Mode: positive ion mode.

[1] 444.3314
mass=57.0710;height=34 C4H9+ (*C(C)(C)C), mass=87.0449;height=6 C4H7O2+, mass=89.0606;height=100, mass=90.0639;height=4, mass=105.0706;height=6 C8H9+, mass=121.0652;height=60 C8H9O+, mass=122.0686;height=5, mass=133.0864;height=82, mass=134.0896;height=5, mass=147.0806;height=10 C10H11O+, mass=165.0912;height=67 C10H13O2+, mass=166.0945;height=7, mass=177.1126;height=13, mass=209.1174;height=29 C12H17O3+, mass=227.1256;height=6, mass=233.1901;height=21 C16H25O+ (*CCOc1ccc(C(C)(C)CC(C)(C)C)cc1), mass=234.1937;height=5, mass=271.1519;height=4, mass=277.2163;height=31, mass=278.2194;height=7, mass=315.1804;height=57 C16H27O6+ (*c1ccc(OCCOCCOCCOCCOCCO)cc1), mass=316.1836;height=10, mass=335.2372;height=8, mass=353.2474;height=8
Likely CC(C)(C)CC(C)(C)c1ccc(OCCOCCOCCOCCOCCO)cc1 (C24H42O6, [M+NH4]+). Likely class: Benzene and substituted derivatives. Estimated probability 0.75. RT 14.1 min.
Candidates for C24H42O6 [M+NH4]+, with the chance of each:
CC(C)(C)CC(C)(C)c1ccc(OCCOCCOCCOCCOCCO)cc1: 0.75
none of these: 0.25

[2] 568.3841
mass=115.0758;height=10 C6H11O2+, mass=134.0969;height=100, mass=135.0212;height=10, mass=135.1003;height=7, mass=234.1489;height=14 C14H20NO2+, mass=262.1438;height=11 C15H20NO3+, mass=355.2632;height=20, mass=356.2666;height=6, mass=482.3239;height=5
Best ion formula, uncertain: C31H54NO8+. This scan alone may not settle the call. Estimated probability 0.77. RT 14.2 min.

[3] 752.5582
mass=67.0552;height=5 C5H7+, mass=81.0707;height=6 C6H9+, mass=84.0816;height=5 C5H10N+, mass=95.0864;height=6 C7H11+, mass=120.9666;height=7, mass=135.0809;height=100 C9H11O+, mass=136.0844;height=11, mass=164.0084;height=6 C2H8NNaO4P+, mass=173.0965;height=11 C12H13O+, mass=191.1070;height=9 C12H15O2+, mass=209.1174;height=21 C12H17O3+, mass=227.0834;height=48, mass=228.0866;height=7, mass=229.0804;height=18, mass=325.1800;height=14 C21H25O3+, mass=493.2559;height=5, mass=511.2256;height=4
Likely the lipid PE O-36:2 (C41H80NO7P, [M+Na]+). This ion alone may not settle the call. Estimated probability 0.73. RT 14.1 min.

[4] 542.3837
mass=76.0404;height=34 C2H6NO2+, mass=81.0708;height=8 C6H9+, mass=86.0609;height=11 C4H8NO+, mass=89.0607;height=14, mass=100.1129;height=9 C6H14N+, mass=101.0605;height=7 C5H9O2+, mass=105.0706;height=23 C8H9+, mass=107.0862;height=6 C8H11+, mass=119.0859;height=7 C9H11+, mass=123.1173;height=7 C9H15+, mass=133.0865;height=8, mass=145.0498;height=8 C6H9O4+, mass=146.1178;height=72 C7H16NO2+, mass=147.1187;height=9, mass=159.1173;height=9 C12H15+, mass=199.1490;height=8 C15H19+, mass=209.1333;height=18 C16H17+, mass=213.1641;height=20 C16H21+, mass=225.1638;height=7 C17H21+, mass=227.1436;height=20 C16H19O+, mass=227.1787;height=13, mass=228.1612;height=18, mass=229.1601;height=8 C16H21O+, mass=243.1741;height=7 C17H23O+, mass=293.2270;height=7 C22H29+, mass=295.2425;height=6 C22H31+, mass=309.2579;height=7 C23H33+, mass=319.2426;height=56 C24H31+, mass=320.2471;height=13, mass=337.2528;height=100 C24H33O+, mass=338.2566;height=26, mass=355.2634;height=65 C24H35O2+, mass=383.2945;height=7 C26H39O2+, mass=454.2919;height=8, mass=482.3638;height=29 C31H48NO3+ loss of C2H4O2, mass=483.3663;height=11
Best ion formula, uncertain: C33H52NO5+. Estimated probability 0.52. RT 14.3 min.

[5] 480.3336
mass=71.0866;height=19 C5H11+, mass=85.1020;height=13 C6H13+, mass=87.0449;height=7 C4H7O2+, mass=89.0606;height=29, mass=121.0652;height=10 C8H9O+, mass=133.0865;height=19, mass=165.0914;height=7 C10H13O2+, mass=177.1124;height=7, mass=215.1794;height=4 C16H23+, mass=227.0836;height=6, mass=247.2060;height=4 C17H27O+, mass=291.2321;height=5 C19H31O2+, mass=321.2585;height=6 C24H33+, mass=337.2528;height=6 C24H33O+, mass=339.2646;height=15, mass=357.2789;height=100 C24H37O2+, mass=358.2822;height=24, mass=429.3365;height=33, mass=447.3467;height=5
Best ion formula, uncertain: C27H46NO6+. This scan alone may not settle the call. Estimated probability 0.50. RT 14.3 min.

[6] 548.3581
mass=59.0502;height=19 C3H7O+, mass=73.0294;height=54 C3H5O2+, mass=73.0658;height=21 C4H9O+, mass=76.0402;height=18 C2H6NO2+, mass=86.0609;height=28 C4H8NO+, mass=87.0449;height=21 C4H7O2+, mass=89.0606;height=77, mass=90.0921;height=23 C4H12NO+, mass=95.0862;height=18 C7H11+, mass=100.1130;height=56 C6H14N+, mass=104.0713;height=100 C4H10NO2+, mass=105.0706;height=21 C8H9+, mass=107.0861;height=25 C8H11+, mass=109.1017;height=19 C8H13+, mass=115.0759;height=38 C6H11O2+, mass=117.0552;height=25 C5H9O3+, mass=121.1020;height=20 C9H13+, mass=133.0860;height=29, mass=135.0809;height=32 C9H11O+, mass=135.1178;height=19 C10H15+, mass=149.1332;height=17 C11H17+, mass=161.1325;height=17 C12H17+, mass=173.0967;height=19 C12H13O+, mass=201.1648;height=18 C15H21+, mass=211.1486;height=18 C16H19+, mass=215.1797;height=38 C16H23+, mass=229.1587;height=24 C16H21O+, mass=229.1955;height=17 C17H25+, mass=265.1795;height=18 C16H25O3+, mass=321.2588;height=69 C24H33+, mass=339.2688;height=95 C24H35O+, mass=340.2725;height=30, mass=357.2793;height=31 C24H37O2+, mass=414.3007;height=51 C26H40NO3+, mass=442.3324;height=45 C28H44NO3+, mass=443.3350;height=17
Likely formula C31H49NO7 ([M+H]+, ion C31H50NO7+). Estimated probability 0.83. RT 14.3 min.
Candidates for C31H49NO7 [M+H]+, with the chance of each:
CC(=O)CCC(=O)OC1CCC2(C)C(CCC3C2CC(O)C2(C)C(C(C)CCC(=O)NCC(=O)O)CCC32)C1 (in silico): 0.10
CC(=O)CCC(=O)OC1CC2C(CCC3CC(O)CCC32C)C2CCC(C(C)CCC(=O)NCC(=O)O)C12C (in silico): 0.04
none of these: 0.86

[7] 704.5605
mass=57.0345;height=5 C3H5O+, mass=57.0710;height=11, mass=69.0709;height=8 C5H9+, mass=71.0866;height=15 C5H11+, mass=81.0707;height=8 C6H9+, mass=83.0863;height=12 C6H11+, mass=85.1019;height=7 C6H13+, mass=89.0605;height=5, mass=95.0863;height=10 C7H11+, mass=97.1020;height=8 C7H13+, mass=100.1129;height=12 C6H14N+, mass=107.0499;height=6 C7H7O+, mass=109.1017;height=6 C8H13+, mass=121.1016;height=4 C9H13+, mass=134.1178;height=5 C6H16NO2+, mass=135.0809;height=100 C9H11O+, mass=136.0842;height=11, mass=173.0962;height=26 C12H13O+, mass=227.0527;height=5, mass=227.0838;height=29 C11H16O3P+, mass=228.0864;height=5, mass=229.0804;height=13, mass=233.1172;height=4 C14H17O3+, mass=294.3160;height=5 C20H40N+, mass=313.2741;height=44 C19H37O3+, mass=314.2775;height=11, mass=339.2890;height=9 C21H39O3+, mass=392.2921;height=6 C20H43NO4P+, mass=457.2353;height=6, mass=556.3403;height=14, mass=557.3416;height=6, mass=616.3618;height=16, mass=617.3653;height=6
Likely the lipid PE O-34:1 (C39H78NO7P, [M+H]+). This scan alone may not settle the call. Estimated probability 0.71. RT 14.2 min.

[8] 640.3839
mass=89.0606;height=11, mass=90.0923;height=23 C4H12NO+, mass=105.0706;height=100 C8H9+, mass=106.0740;height=9, mass=107.0860;height=5 C8H11+, mass=115.0759;height=10 C6H11O2+, mass=121.0656;height=9 C8H9O+, mass=135.0808;height=7 C9H11O+, mass=143.0712;height=7, mass=159.1166;height=7 C12H15+, mass=173.0812;height=12 C8H13O4+, mass=180.1021;height=30 C10H14NO2+, mass=199.1492;height=8 C15H19+, mass=209.1331;height=18 C16H17+, mass=211.1485;height=7 C16H19+, mass=213.1641;height=14 C16H21+, mass=227.0835;height=7, mass=227.1435;height=20 C16H19O+, mass=227.1785;height=8, mass=229.1587;height=6 C16H21O+, mass=237.1635;height=5 C18H21+, mass=262.1431;height=6, mass=293.2263;height=5 C22H29+, mass=295.2048;height=5, mass=319.2422;height=43 C24H31+, mass=320.2461;height=10, mass=337.2529;height=79 C24H33O+, mass=338.2562;height=21, mass=355.2633;height=18 C24H35O2+, mass=356.2657;height=11, mass=357.2766;height=5, mass=516.3475;height=15 C34H46NO3+, mass=522.3580;height=12 C33H48NO4+, mass=527.3369;height=63 C32H47O6+, mass=528.3405;height=26, mass=582.3810;height=7 C35H52NO6+ loss of C2H2O2
Best ion formula, uncertain: C37H54NO8+. Estimated probability 0.72. RT 14.2 min.

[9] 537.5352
mass=57.0710;height=8 C4H9+, mass=59.0502;height=4 C3H7O+, mass=60.0568;height=9, mass=69.0709;height=5 C5H9+, mass=71.0866;height=11 C5H11+, mass=85.1020;height=7 C6H13+, mass=89.0606;height=8, mass=97.1019;height=4 C7H13+, mass=100.1128;height=4 C6H14N+, mass=105.0706;height=13 C8H9+, mass=117.0550;height=9, mass=135.0809;height=12 C9H11O+, mass=136.0841;height=5, mass=173.0969;height=5, mass=196.0605;height=5, mass=281.2955;height=20 C18H37N2+, mass=282.2788;height=100 C18H36NO+, mass=283.2827;height=18, mass=299.3061;height=21 C18H39N2O+, mass=300.3091;height=6, mass=335.2379;height=9, mass=353.2476;height=24, mass=354.2488;height=6, mass=355.2635;height=11, mass=371.2581;height=8, mass=395.3524;height=5
Likely formula C34H68N2O2 ([M+H]+, ion C34H69N2O2+). Estimated probability 0.78. RT 14.2 min.
Candidates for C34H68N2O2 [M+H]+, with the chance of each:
N-[2-(hexadecanoylamino)ethyl]hexadecanamide, CCCCCCCCCCCCCCCC(=O)NCCNC(=O)CCCCCCCCCCCCCCC: 0.29
2-hexyl-N-[2-(2-hexyldecanoylamino)ethyl]decanamide, CCCCCCCCC(CCCCCC)C(=O)NCCNC(=O)C(CCCCCC)CCCCCCCC: 0.08
none of these: 0.63

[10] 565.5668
mass=57.0712;height=10, mass=71.0866;height=10 C5H11+, mass=73.0658;height=14 C4H9O+, mass=76.0404;height=14 C2H6NO2+, mass=87.0449;height=11 C4H7O2+, mass=89.0606;height=36, mass=100.1129;height=54 C6H14N+, mass=104.0712;height=14 C4H10NO2+, mass=105.0706;height=19 C8H9+, mass=115.0759;height=18 C6H11O2+, mass=117.0551;height=19, mass=133.0864;height=15, mass=135.0211;height=18, mass=135.0809;height=22 C9H11O+, mass=173.0963;height=13, mass=201.1641;height=10 C15H21+, mass=265.1803;height=12, mass=281.2957;height=24 C18H37N2+, mass=282.2789;height=100 C18H36NO+, mass=283.2827;height=21, mass=299.3060;height=27 C18H39N2O+, mass=309.2581;height=16, mass=309.3265;height=23 C20H41N2+, mass=310.3103;height=99 C20H40NO+, mass=311.3150;height=23, mass=321.2583;height=13, mass=327.3361;height=20, mass=335.2367;height=9, mass=337.2533;height=24, mass=339.2679;height=27, mass=353.2491;height=18, mass=355.2625;height=24, mass=356.2660;height=8, mass=414.3002;height=42, mass=415.3032;height=13, mass=442.3315;height=8
Best ion formula, uncertain: C36H73N2O2+. This scan alone may not settle the call. Estimated probability 0.72. RT 14.3 min.
Candidates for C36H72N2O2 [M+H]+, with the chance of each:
N-[2-(hexadecanoylamino)ethyl]octadecanamide, CCCCCCCCCCCCCCCCCC(=O)NCCNC(=O)CCCCCCCCCCCCCCC: 0.19
N-[4-(hexadecanoylamino)butyl]hexadecanamide, CCCCCCCCCCCCCCCC(=O)NCCCCNC(=O)CCCCCCCCCCCCCCC: 0.06
none of these: 0.75

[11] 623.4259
mass=59.0503;height=7 C3H7O+, mass=71.0867;height=8 C5H11+, mass=73.0660;height=10, mass=76.0403;height=18 C2H6NO2+, mass=87.0450;height=7 C4H7O2+, mass=89.0608;height=9, mass=90.0925;height=11 C4H12NO+, mass=100.1129;height=13 C6H14N+, mass=104.0716;height=10 C4H10NO2+, mass=105.0705;height=18 C8H9+, mass=115.0759;height=9 C6H11O2+, mass=116.1077;height=8 C6H14NO+, mass=117.0555;height=8 C5H9O3+, mass=121.0292;height=7 C7H5O2+, mass=121.0656;height=11 C8H9O+, mass=135.0810;height=25 C9H11O+, mass=146.1178;height=60 C7H16NO2+, mass=161.1331;height=7 C12H17+, mass=173.0973;height=8 C12H13O+, mass=177.0921;height=8 C11H13O2+, mass=209.1334;height=14 C16H17+, mass=213.1631;height=12, mass=227.1429;height=20 C16H19O+, mass=228.1606;height=17 C12H22NO3+, mass=229.1600;height=9 C16H21O+, mass=319.2422;height=39 C24H31+, mass=320.2460;height=9, mass=335.2369;height=11 C24H31O+, mass=337.2527;height=100 C24H33O+, mass=338.2554;height=25, mass=339.2679;height=8 C24H35O+, mass=355.2628;height=10 C24H35O2+, mass=414.3009;height=8 C26H40NO3+, mass=482.3633;height=86 C31H48NO3+, mass=483.3663;height=30, mass=588.3876;height=8
Best ion formula, uncertain: C34H59N2O8+. Likely class: Steroids and steroid derivatives. Estimated probability 0.82. RT 14.1 min.

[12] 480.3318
mass=71.0866;height=11 C5H11+, mass=81.0708;height=6 C6H9+, mass=89.0606;height=9, mass=95.0863;height=9 C7H11+, mass=100.1129;height=5, mass=105.0704;height=8 C8H9+, mass=107.0861;height=9 C8H11+, mass=109.1017;height=6 C8H13+, mass=115.0759;height=6 C6H11O2+, mass=121.1016;height=8 C9H13+, mass=135.0809;height=9 C9H11O+, mass=135.1172;height=8 C10H15+, mass=149.1328;height=11 C11H17+, mass=161.1327;height=7 C12H17+, mass=203.1799;height=12 C15H23+, mass=215.1795;height=6 C16H23+, mass=221.1537;height=5 C14H21O2+, mass=227.0834;height=32, mass=229.1590;height=5 C16H21O+, mass=247.1698;height=6 C16H23O2+, mass=253.1591;height=7 C18H21O+, mass=317.2264;height=7 C24H29+, mass=321.2577;height=5 C24H33+, mass=335.2371;height=24 C24H31O+, mass=336.2407;height=5, mass=339.2678;height=8 C24H35O+, mass=339.2923;height=5, mass=345.1255;height=14, mass=353.2476;height=21 C24H33O2+, mass=354.2507;height=6, mass=357.2789;height=100 C24H37O2+, mass=358.2820;height=27, mass=371.2580;height=6 C24H35O3+, mass=409.3101;height=11, mass=427.3206;height=8, mass=429.3363;height=9
Best ion formula, uncertain: C27H46NO6+. Likely class: Steroids and steroid derivatives. This scan alone may not settle the call. Estimated probability 0.83. RT 14.1 min.

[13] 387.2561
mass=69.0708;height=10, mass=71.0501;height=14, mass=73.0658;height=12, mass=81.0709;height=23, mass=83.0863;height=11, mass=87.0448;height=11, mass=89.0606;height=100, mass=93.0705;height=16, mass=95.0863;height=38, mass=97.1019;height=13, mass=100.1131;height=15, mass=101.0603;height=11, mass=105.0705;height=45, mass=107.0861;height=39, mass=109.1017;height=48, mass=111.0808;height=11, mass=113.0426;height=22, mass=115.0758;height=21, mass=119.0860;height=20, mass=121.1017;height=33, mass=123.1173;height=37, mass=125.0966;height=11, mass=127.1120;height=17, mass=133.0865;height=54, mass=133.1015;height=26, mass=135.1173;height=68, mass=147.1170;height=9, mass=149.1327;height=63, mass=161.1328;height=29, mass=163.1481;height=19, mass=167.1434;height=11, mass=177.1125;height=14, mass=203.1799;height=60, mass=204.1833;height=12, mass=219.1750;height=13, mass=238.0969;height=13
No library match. No formula scored well. Fragments with one fitting formula: 163.1481 C12H19+, 161.1328 C12H17+, 149.1327 C11H17+, 147.1170 C11H15+, 135.1173 C10H15+, 133.1015 C10H13+, 133.0865 C6H13O3+, 127.1120 C8H15O+, 125.0966 C8H13O+, 123.1173 C9H15+, 121.1017 C9H13+, 119.0860 C9H11+, 115.0758 C6H11O2+, 111.0808 C7H11O+, 109.1017 C8H13+, 107.0861 C8H11+, 105.0705 C8H9+, 101.0603 C5H9O2+, 100.1131 C6H14N+, 97.1019 C7H13+, 95.0863 C7H11+, 93.0705 C7H9+, 89.0606 C4H9O2+, 87.0448 C4H7O2+, 83.0863 C6H11+, 81.0709 C6H9+, 73.0658 C4H9O+, 71.0501 C4H7O+, 69.0708 C5H9+. RT 14.3 min.

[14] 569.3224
mass=115.0758;height=9 C6H11O2+, mass=134.0970;height=100 C9H12N+, mass=135.0211;height=7, mass=135.1003;height=10, mass=234.1488;height=13 C14H20NO2+, mass=262.1438;height=11 C15H20NO3+, mass=355.2632;height=16 C24H35O2+, mass=356.2666;height=5, mass=482.3237;height=4
Likely formula C32H44N2O7 ([M+H]+, ion C32H45N2O7+). This ion alone may not settle the call. Estimated probability 0.82. RT 14.2 min.

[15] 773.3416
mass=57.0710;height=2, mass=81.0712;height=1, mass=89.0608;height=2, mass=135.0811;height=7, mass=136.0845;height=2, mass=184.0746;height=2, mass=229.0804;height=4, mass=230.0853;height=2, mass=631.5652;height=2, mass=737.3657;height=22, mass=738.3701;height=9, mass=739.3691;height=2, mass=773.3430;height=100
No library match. No formula scored well. Mass differences fit HCl to 737.3657. Fragments with one fitting formula: 135.0811 C9H11O+. RT 14.1 min.

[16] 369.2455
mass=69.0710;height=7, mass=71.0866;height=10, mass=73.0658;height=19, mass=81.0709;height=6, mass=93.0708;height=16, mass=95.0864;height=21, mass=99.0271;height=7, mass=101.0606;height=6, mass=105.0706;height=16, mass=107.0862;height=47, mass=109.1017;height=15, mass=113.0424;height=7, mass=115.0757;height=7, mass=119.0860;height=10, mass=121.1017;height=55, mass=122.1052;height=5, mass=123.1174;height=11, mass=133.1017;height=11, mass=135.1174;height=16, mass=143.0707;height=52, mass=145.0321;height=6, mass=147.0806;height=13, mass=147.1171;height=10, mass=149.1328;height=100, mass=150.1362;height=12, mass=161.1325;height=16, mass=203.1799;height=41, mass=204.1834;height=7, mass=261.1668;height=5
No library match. Candidate ion formulas, none certain: C21H37O3S+ (85% of fragment height). Fragments with one fitting formula: 161.1325 C12H17+, 149.1328 C11H17+, 147.1171 C11H15+, 135.1174 C10H15+, 133.1017 C10H13+, 123.1174 C9H15+, 121.1017 C9H13+, 119.0860 C9H11+, 115.0757 C6H11O2+, 109.1017 C8H13+, 107.0862 C8H11+, 105.0706 C8H9+, 101.0606 C5H9O2+, 95.0864 C7H11+, 93.0708 C7H9+, 81.0709 C6H9+. RT 14.1 min.

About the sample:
Sample origin: Fusarium fujikuroi
Instrument: Q Exactive
Treatment: unconditioned medium control
Material: culture extract
Medium: high-nitrogen ICI medium (60 mM NH4NO3)
Title: Fusarium
Keywords: Co-Culture 10% ICI 100% ICI
